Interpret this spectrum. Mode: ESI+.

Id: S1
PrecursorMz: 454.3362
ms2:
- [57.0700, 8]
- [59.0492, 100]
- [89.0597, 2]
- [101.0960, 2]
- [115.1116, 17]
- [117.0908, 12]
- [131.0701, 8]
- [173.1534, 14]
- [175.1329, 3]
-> Ion C22H48NO8+, likely [M+NH4]+ of C22H44O8; structure open. Class: Organooxygen compounds. Estimated probability 0.90. tR 18.9 min.
Peak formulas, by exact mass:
57.0700: C4H9+
59.0492: C3H7O+
115.1116: C7H15O+
117.0908: C6H13O2+
131.0701: C6H11O3+
173.1534: C10H21O2+

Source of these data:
Acquired on: Q Exactive HF
Preparation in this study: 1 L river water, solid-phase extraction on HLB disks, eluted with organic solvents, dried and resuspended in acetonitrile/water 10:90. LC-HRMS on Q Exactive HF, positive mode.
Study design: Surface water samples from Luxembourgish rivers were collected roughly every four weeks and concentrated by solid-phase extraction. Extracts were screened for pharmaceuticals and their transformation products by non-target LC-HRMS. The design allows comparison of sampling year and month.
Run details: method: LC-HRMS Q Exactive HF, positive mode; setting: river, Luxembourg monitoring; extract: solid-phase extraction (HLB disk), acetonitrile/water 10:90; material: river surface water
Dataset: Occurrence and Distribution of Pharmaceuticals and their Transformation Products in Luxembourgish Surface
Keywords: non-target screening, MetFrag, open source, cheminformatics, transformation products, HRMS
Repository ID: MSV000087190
